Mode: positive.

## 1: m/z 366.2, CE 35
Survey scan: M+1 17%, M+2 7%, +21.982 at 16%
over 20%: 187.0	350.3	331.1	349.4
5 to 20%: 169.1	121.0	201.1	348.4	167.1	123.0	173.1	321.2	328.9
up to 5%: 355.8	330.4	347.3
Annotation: Tentative composition C18H28N3O5+. This spectrum alone may not be enough to confirm it. Eluted at 21.8 min.

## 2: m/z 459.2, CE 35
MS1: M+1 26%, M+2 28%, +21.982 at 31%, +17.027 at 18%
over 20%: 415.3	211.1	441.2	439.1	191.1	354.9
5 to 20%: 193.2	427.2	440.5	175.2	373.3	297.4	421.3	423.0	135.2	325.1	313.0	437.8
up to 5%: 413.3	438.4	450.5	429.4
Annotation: Tentative composition C24H31N2O7+. This spectrum alone may not be enough to confirm it. Eluted at 25.6 min.

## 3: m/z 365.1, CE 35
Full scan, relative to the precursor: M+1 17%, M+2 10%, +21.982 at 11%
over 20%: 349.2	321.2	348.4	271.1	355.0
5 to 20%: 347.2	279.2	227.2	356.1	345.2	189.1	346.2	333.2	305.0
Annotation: Tentative composition C15H18NaO9+. This spectrum alone may not be enough to confirm it. Eluted at 21.7 min.

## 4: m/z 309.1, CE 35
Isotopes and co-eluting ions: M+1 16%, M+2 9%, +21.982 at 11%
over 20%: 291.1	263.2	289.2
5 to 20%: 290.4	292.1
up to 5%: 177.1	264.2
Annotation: Tentative composition C15H17O7+. This spectrum alone may not be enough to confirm it. Eluted at 19.6 min.

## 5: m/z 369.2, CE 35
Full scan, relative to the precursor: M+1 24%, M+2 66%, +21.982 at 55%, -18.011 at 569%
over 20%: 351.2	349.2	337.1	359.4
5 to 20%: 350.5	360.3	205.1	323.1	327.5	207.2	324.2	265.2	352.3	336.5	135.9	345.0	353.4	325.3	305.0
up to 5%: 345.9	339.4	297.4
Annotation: Tentative composition C20H26NaO5+. This spectrum alone may not be enough to confirm it. Eluted at 20.6 min.

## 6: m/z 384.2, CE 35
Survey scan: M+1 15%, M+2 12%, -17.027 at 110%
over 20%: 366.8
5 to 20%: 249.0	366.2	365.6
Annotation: Tentative composition C16H26N5O6+. This spectrum alone may not be enough to confirm it. Eluted at 22.4 min.

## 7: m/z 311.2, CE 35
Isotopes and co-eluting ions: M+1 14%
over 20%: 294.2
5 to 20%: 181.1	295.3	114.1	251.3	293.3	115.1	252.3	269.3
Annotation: Tentative composition C17H27O5+. This spectrum alone may not be enough to confirm it. Eluted at 19.3 min.

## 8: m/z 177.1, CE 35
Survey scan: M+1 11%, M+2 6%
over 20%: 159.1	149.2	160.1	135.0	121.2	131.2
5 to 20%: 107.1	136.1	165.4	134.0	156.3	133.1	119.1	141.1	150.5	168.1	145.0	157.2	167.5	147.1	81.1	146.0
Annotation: Tentative composition C9H21O3+. This spectrum alone may not be enough to confirm it. Eluted at 28.9 min.

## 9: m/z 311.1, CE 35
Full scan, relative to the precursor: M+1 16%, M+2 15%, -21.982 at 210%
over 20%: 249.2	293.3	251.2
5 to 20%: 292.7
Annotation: Tentative composition C16H23O6+. This spectrum alone may not be enough to confirm it. Eluted at 24.2 min.

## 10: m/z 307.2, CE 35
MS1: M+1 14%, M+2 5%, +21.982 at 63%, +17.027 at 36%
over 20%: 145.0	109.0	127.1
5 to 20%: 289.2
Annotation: Tentative composition C15H23N4O3+. This spectrum alone may not be enough to confirm it. Eluted at 20.7 min.

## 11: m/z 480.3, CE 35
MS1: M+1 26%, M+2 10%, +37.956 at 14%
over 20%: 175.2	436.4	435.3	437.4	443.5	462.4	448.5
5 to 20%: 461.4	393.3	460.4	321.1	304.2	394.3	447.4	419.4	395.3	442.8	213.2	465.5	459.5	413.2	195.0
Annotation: Tentative composition C25H38NO8+. This spectrum alone may not be enough to confirm it. Eluted at 24.8 min.

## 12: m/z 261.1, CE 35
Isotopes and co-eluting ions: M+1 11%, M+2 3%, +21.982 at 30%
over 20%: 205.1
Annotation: Tentative composition C11H21N2O5+. This spectrum alone may not be enough to confirm it. Eluted at 19.1 min.

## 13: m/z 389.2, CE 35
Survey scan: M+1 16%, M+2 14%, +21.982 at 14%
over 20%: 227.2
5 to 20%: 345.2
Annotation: Tentative composition C22H29O6+. This spectrum alone may not be enough to confirm it. Eluted at 21.2 min.

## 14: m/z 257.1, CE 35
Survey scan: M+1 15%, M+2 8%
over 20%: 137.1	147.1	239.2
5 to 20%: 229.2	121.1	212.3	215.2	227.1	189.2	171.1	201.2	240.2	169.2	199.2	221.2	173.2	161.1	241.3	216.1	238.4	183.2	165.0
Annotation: Tentative composition C9H13N4O3S+. This spectrum alone may not be enough to confirm it. Eluted at 28.3 min.

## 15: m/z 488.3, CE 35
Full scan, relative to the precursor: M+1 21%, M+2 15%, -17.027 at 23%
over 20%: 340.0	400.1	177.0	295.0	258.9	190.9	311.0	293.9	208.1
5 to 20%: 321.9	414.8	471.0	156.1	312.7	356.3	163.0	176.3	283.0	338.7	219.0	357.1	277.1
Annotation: Tentative composition C21H38N5O8+. This spectrum alone may not be enough to confirm it. Eluted at 24.7 min.

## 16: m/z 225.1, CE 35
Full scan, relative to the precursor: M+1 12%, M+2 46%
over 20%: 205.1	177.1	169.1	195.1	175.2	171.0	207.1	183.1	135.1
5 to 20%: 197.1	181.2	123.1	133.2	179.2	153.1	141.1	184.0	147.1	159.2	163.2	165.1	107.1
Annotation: Tentative composition C16H17O+. This spectrum alone may not be enough to confirm it. Eluted at 21.7 min.

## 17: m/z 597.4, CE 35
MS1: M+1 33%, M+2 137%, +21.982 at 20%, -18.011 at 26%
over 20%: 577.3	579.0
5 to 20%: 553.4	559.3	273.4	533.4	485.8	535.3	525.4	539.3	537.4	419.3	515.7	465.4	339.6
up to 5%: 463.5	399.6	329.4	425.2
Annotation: Tentative composition C33H49N4O6+. This spectrum alone may not be enough to confirm it. Eluted at 29.7 min.

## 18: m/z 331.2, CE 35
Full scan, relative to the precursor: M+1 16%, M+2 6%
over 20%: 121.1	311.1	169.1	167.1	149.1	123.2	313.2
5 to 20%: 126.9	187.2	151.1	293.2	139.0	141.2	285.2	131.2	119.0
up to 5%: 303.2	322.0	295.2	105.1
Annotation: Tentative composition C18H23N2O4+. This spectrum alone may not be enough to confirm it. Eluted at 22.0 min.

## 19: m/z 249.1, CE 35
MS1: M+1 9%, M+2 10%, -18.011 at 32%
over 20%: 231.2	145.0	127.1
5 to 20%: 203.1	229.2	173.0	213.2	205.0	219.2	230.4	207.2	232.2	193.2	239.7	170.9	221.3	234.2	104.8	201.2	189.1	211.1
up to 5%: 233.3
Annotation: Tentative composition C9H13O8+. This spectrum alone may not be enough to confirm it. Eluted at 20.2 min.

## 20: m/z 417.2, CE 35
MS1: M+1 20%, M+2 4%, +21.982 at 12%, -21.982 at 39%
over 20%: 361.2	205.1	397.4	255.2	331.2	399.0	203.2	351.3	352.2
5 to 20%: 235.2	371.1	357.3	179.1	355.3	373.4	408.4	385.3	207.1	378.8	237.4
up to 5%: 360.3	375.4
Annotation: Tentative composition C20H33O9+. This spectrum alone may not be enough to confirm it. Eluted at 19.7 min.

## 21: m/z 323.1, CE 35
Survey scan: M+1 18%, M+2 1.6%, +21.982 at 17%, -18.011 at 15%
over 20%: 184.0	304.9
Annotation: Tentative composition C17H23O6+. This spectrum alone may not be enough to confirm it. Eluted at 21.8 min.

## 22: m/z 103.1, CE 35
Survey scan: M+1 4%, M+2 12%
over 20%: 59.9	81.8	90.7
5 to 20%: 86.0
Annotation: Tentative composition C3H7N2O2+. This spectrum alone may not be enough to confirm it. Eluted at 29.4 min.

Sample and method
Listed for the study as a whole: Medicago truncatula, blank sample
Instrument: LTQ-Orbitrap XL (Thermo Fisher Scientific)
Run details: treatment: 18O-labeled; organism: Medicago truncatula; cultivar: Jemalong A17; tissue: shoot
Dataset: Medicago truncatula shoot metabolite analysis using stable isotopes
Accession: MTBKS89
